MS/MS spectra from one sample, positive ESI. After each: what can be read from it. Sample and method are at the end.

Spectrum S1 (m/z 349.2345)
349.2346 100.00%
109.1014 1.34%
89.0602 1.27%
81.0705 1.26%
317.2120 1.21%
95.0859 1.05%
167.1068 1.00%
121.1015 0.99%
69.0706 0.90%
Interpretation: Likely formula C19H34O4 ([M+Na]+, ion C19H34NaO4+). Another ion of the same compound would help confirm this. It comes off at 640 s.
Annotated peaks: 69.0706 C5H9+; 81.0705 C6H9+; 95.0859 C7H11+; 109.1014 C8H13+; 121.1015 C9H13+; 167.1068 C10H15O2+ loss of C9H19NaO2; 349.2346 C19H34NaO4+ precursor

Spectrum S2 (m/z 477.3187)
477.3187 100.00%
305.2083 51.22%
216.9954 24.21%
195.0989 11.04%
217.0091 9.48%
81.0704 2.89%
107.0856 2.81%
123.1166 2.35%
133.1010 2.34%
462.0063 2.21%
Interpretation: Likely formula C26H46O6 ([M+Na]+, ion C26H46NaO6+). A better scan would help confirm this. It comes off at 650 s.
Annotated peaks: 81.0704 C6H9+; 107.0856 C8H11+; 123.1166 C9H15+; 133.1010 C10H13+; 195.0989 C9H16NaO3+; 305.2083 C17H30NaO3+ loss of C9H16O3; 477.3187 C26H46NaO6+ precursor

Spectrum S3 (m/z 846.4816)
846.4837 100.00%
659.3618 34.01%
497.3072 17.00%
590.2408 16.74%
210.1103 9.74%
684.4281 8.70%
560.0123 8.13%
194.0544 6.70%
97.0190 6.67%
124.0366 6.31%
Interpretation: Tentative composition C40H73NNaO16+. Another ion of the same compound would help confirm this. It comes off at 605 s.

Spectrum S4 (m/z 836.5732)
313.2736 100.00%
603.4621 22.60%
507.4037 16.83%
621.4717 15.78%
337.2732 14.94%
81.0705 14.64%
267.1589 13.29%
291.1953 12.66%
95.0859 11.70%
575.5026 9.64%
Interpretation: By mass alone: 95.0859 C7H11+. It comes off at 648 s.

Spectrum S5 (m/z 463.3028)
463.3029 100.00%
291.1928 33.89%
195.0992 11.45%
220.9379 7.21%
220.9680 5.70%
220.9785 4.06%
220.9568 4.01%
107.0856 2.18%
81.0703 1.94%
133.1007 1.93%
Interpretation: Tentative composition C25H44NaO6+. Another ion of the same compound would help confirm this. It comes off at 618 s.
Annotated peaks: 81.0703 C6H9+; 107.0856 C8H11+; 133.1007 C10H13+; 195.0992 C9H16NaO3+; 291.1928 C16H28NaO3+ loss of C9H16O3; 463.3029 C25H44NaO6+ precursor

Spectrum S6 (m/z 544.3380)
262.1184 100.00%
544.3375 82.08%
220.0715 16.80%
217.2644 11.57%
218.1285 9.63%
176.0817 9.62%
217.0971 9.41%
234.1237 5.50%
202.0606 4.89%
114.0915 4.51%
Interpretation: Formula candidates: C26H52NNaO7P+, score 0.33. It comes off at 608 s.

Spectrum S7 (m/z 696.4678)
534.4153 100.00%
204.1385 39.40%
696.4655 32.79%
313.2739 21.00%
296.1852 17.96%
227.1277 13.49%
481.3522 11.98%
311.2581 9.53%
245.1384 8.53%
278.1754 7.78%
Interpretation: Tentative composition C38H66NO10+. It comes off at 572 s.
Annotated peaks: 204.1385 C13H18NO+; 227.1277 C12H19O4+; 245.1384 C12H21O5+; 278.1754 C16H24NO3+; 296.1852 C16H26NO4+; 311.2581 C19H35O3+; 313.2739 C19H37O3+; 481.3522 C28H49O6+; 534.4153 C32H56NO5+ loss of C6H10O5; 696.4655 C38H66NO10+ precursor

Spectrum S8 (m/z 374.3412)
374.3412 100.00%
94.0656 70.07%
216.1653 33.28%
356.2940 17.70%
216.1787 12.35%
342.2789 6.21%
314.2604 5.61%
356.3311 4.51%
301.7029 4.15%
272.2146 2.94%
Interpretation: Likely formula C25H43NO ([M+H]+, ion C25H44NO+). It comes off at 539 s.
Annotated peaks: 94.0656 C6H8N+; 356.3311 C25H42N+ loss of H2O; 374.3412 C25H44NO+ precursor

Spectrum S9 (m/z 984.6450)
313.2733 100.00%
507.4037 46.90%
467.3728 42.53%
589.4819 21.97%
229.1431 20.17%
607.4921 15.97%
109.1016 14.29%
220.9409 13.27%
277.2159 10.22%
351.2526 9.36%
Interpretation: By mass alone: 109.1016 C8H13+. It comes off at 655 s.

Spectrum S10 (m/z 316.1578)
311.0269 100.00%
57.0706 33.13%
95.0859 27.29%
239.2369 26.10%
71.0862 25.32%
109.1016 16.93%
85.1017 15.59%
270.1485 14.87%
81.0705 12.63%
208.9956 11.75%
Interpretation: By mass alone: 109.1016 C8H13+, 95.0859 C7H11+, 85.1017 C6H13+. It comes off at 634 s.

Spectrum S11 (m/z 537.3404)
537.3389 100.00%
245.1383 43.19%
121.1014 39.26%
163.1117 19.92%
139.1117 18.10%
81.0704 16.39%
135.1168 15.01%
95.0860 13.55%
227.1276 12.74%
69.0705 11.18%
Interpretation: Likely formula C28H50O8 ([M+Na]+, ion C28H50NaO8+). Another ion of the same compound would help confirm this. It comes off at 624 s.
Annotated peaks: 69.0705 C5H9+; 81.0704 C6H9+; 95.0860 C7H11+; 121.1014 C9H13+; 135.1168 C10H15+; 139.1117 C9H15O+; 163.1117 C11H15O+; 227.1276 C12H19O4+; 245.1383 C12H21O5+; 537.3389 C28H50NaO8+ precursor

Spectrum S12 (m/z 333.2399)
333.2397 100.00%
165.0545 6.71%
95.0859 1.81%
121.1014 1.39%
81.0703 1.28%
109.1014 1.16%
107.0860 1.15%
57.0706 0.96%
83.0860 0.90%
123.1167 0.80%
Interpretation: Likely formula C19H34O3 ([M+Na]+, ion C19H34NaO3+). Another ion of the same compound would help confirm this. It comes off at 615 s.
Annotated peaks: 57.0706 C4H9+; 81.0703 C6H9+; 83.0860 C6H11+; 95.0859 C7H11+; 107.0860 C8H11+; 109.1014 C8H13+; 121.1014 C9H13+; 123.1167 C9H15+; 333.2397 C19H34NaO3+ precursor

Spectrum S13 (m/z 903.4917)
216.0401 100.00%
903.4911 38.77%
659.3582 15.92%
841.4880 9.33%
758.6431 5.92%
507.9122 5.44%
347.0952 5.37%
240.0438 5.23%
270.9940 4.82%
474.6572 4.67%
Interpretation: Likely formula C43H76O18 ([M+Na]+, ion C43H76NaO18+). Another ion of the same compound would help confirm this. It comes off at 622 s.
Annotated peaks: 216.0401 C10H9NaO4+•; 270.9940 C6H7O12+; 347.0952 C12H20NaO10+; 903.4911 C43H76NaO18+ precursor

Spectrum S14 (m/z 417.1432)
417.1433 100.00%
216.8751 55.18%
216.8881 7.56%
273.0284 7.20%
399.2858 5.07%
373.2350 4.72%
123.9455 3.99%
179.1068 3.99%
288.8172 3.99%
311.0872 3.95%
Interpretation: Ion formula C20H27NaO6P+; adduct and structure open. Another ion of the same compound would help confirm this. It comes off at 589 s.

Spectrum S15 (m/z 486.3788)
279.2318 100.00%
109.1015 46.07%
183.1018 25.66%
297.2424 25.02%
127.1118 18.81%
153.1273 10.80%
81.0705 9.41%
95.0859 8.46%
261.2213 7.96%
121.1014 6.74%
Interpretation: Likely formula C27H48O6 ([M+NH4]+, ion C27H52NO6+). It comes off at 648 s.
Annotated peaks: 81.0705 C6H9+; 95.0859 C7H11+; 109.1015 C8H13+; 121.1014 C9H13+; 127.1118 C8H15O+; 153.1273 C10H17O+; 183.1018 C10H15O3+; 261.2213 C18H29O+; 279.2318 C18H31O2+; 297.2424 C18H33O3+ loss of C9H19NO3

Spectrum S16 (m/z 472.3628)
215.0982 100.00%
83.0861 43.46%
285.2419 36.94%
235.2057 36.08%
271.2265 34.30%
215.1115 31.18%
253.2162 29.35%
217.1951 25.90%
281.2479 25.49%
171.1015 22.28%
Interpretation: Tentative composition C26H50NO6+. It comes off at 678 s.
Annotated peaks: 83.0861 C6H11+; 171.1015 C9H15O3+; 217.1951 C16H25+; 235.2057 C16H27O+; 253.2162 C16H29O2+; 271.2265 C16H31O3+; 281.2479 C18H33O2+ loss of C8H17NO4

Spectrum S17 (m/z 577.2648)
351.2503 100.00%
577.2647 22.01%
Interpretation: A weak lead: SQMG 16:1, C25H46O11S, [M+Na]+. It comes off at 592 s.
Annotated peaks: 351.2503 C19H36NaO4+; 577.2647 C25H46NaO11S+ precursor

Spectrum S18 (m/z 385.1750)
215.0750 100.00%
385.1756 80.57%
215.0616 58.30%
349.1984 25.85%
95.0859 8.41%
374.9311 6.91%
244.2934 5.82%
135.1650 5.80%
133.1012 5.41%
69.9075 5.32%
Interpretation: Neutral losses: HCl to 349.1984. By mass alone: 133.1012 C10H13+, 95.0859 C7H11+. It comes off at 541 s.

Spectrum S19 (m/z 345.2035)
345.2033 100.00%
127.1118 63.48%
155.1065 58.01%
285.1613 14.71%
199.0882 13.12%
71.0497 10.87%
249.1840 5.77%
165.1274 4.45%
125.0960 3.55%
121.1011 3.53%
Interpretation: Tentative composition C16H34KO5+. Another ion of the same compound would help confirm this. It comes off at 544 s.
Annotated peaks: 71.0497 C4H7O+; 121.1011 C9H13+; 125.0960 C8H13O+; 127.1118 C8H15O+; 155.1065 C9H15O2+ loss of C7H19KO3; 165.1274 C11H17O+ loss of C5H17KO4; 345.2033 C16H34KO5+ precursor

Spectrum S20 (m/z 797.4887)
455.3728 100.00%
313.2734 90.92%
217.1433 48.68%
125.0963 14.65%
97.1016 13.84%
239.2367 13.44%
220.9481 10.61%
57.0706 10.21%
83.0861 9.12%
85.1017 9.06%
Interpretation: By mass alone: 125.0963 C8H13O+, 97.1016 C7H13+, 85.1017 C6H13+, 83.0861 C6H11+. It comes off at 626 s.

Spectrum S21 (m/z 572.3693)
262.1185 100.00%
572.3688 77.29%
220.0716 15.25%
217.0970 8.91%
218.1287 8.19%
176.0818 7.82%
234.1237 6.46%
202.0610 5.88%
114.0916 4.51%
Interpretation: Formula candidates: C32H50N3O6+, score 0.31. It comes off at 645 s.

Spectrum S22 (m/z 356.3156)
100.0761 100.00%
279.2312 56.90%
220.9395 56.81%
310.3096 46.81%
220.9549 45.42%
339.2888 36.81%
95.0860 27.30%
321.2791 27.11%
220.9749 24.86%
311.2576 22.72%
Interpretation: Likely formula C21H41NO3 ([M+H]+, ion C21H42NO3+). It comes off at 669 s.

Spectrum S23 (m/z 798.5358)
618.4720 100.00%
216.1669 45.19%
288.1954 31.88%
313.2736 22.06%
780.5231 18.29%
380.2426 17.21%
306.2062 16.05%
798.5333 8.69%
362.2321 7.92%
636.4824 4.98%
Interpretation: Tentative composition C43H76NO12+. It comes off at 570 s.
Annotated peaks: 288.1954 C18H26NO2+; 306.2062 C18H28NO3+; 313.2736 C19H37O3+; 798.5333 C43H76NO12+ precursor

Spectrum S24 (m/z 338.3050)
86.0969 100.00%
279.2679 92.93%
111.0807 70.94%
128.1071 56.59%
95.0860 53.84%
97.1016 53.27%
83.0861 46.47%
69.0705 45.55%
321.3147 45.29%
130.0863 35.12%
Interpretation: Tentative composition C21H40NO2+. It comes off at 652 s.
Annotated peaks: 69.0705 C5H9+; 83.0861 C6H11+; 86.0969 C5H12N+; 95.0860 C7H11+; 97.1016 C7H13+; 111.0807 C7H11O+; 128.1071 C7H14NO+; 130.0863 C6H12NO2+; 279.2679 C19H35O+ loss of C2H5NO

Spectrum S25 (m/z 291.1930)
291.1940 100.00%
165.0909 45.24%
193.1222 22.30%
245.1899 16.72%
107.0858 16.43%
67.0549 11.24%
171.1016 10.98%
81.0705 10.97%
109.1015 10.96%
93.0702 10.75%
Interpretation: By mass alone: 171.1016 C9H15O3+, 109.1015 C8H13+, 107.0858 C8H11+, 93.0702 C7H9+, 81.0705 C6H9+. It comes off at 595 s.

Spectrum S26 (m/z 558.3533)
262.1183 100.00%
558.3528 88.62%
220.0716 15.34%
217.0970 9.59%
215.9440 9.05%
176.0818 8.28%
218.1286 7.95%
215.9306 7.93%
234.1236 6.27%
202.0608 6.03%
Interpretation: Formula candidates: C27H54NNaO7P+, score 0.46. It comes off at 609 s.

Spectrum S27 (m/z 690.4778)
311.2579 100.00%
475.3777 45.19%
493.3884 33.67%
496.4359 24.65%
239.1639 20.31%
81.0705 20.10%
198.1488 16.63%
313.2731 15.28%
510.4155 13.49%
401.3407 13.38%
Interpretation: Neutral losses: C6H12O6 to 510.4155. By mass alone: 81.0705 C6H9+. It comes off at 659 s.

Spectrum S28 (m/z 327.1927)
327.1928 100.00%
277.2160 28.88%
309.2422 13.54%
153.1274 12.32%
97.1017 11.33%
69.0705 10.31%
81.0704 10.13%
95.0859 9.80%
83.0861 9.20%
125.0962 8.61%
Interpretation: Ion formula C19H28NaO3+; adduct and structure open. Another ion of the same compound would help confirm this. It comes off at 616 s.
Annotated peaks: 69.0705 C5H9+; 81.0704 C6H9+; 83.0861 C6H11+; 95.0859 C7H11+; 97.1017 C7H13+; 125.0962 C8H13O+; 153.1274 C10H17O+ loss of C9H11NaO2; 327.1928 C19H28NaO3+ precursor

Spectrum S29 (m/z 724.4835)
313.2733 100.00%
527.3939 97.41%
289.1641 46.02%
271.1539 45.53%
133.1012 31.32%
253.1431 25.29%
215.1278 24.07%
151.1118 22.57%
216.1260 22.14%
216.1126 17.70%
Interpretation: A weak lead: MGDG 27:1;O3, C36H66O13, [M+NH4]+. It comes off at 654 s.
Annotated peaks: 133.1012 C10H13+; 151.1118 C10H15O+; 215.1278 C11H19O4+; 253.1431 C14H21O4+; 271.1539 C14H23O5+; 289.1641 C14H25O6+; 313.2733 C19H37O3+; 527.3939 C30H55O7+ loss of C6H15NO6

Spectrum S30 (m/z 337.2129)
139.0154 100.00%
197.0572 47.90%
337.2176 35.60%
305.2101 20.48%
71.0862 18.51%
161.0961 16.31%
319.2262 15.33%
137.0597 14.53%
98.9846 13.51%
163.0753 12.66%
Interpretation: By mass alone: 161.0961 C11H13O+. It comes off at 613 s.

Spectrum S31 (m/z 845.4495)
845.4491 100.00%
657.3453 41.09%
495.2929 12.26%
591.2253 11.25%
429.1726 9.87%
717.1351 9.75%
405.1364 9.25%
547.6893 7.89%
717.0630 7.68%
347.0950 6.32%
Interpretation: Likely formula C40H70O17 ([M+Na]+, ion C40H70NaO17+). Another ion of the same compound would help confirm this. It comes off at 600 s.
Annotated peaks: 347.0950 C12H20NaO10+; 405.1364 C15H26NaO11+; 429.1726 C18H30NaO10+; 495.2929 C25H44NaO8+; 591.2253 C24H40NaO15+; 657.3453 C31H54NaO13+ loss of C9H16O4; 845.4491 C40H70NaO17+ precursor

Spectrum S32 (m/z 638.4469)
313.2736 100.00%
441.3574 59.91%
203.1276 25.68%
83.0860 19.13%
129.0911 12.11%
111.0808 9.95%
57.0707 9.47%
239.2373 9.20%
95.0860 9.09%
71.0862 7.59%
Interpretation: Formula candidates: C32H64NO11+, score 0.64. The first would be C32H60O11 as [M+NH4]+. Under C32H64NO11+: fragments: 441.3574 C26H49O5+, 313.2736 C19H37O3+, 239.2373 C16H31O+, 203.1276 C10H19O4+, 129.0911 C7H13O2+, 111.0808 C7H11O+, 95.0860 C7H11+, 83.0860 C6H11+, 71.0862 C5H11+, 57.0707 C4H9+. It comes off at 652 s.

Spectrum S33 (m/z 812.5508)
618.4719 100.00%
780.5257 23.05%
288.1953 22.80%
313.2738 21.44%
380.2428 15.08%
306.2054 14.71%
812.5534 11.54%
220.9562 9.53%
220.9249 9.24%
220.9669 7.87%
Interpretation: Neutral losses: CH4O to 780.5257. It comes off at 608 s.

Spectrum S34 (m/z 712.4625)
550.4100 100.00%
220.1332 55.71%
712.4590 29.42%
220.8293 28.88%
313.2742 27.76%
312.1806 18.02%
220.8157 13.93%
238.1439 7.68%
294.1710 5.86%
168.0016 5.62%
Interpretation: Neutral losses: C6H10O5 to 550.4100. Formula candidates: C38H66NO11+, score 0.72. Under C38H66NO11+: fragments: 550.4100 C32H56NO6+, 313.2742 C19H37O3+, 312.1806 C16H26NO5+, 294.1710 C16H24NO4+, 238.1439 C13H20NO3+, 220.1332 C13H18NO2+. It comes off at 539 s.

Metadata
Source given for the study: environmental samples
Preparation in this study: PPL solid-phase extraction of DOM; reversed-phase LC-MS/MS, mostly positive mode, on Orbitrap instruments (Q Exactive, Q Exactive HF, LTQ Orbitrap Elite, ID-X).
Extract: PPL solid-phase extraction
Method: laboratory 8
Material: algae extract
Project: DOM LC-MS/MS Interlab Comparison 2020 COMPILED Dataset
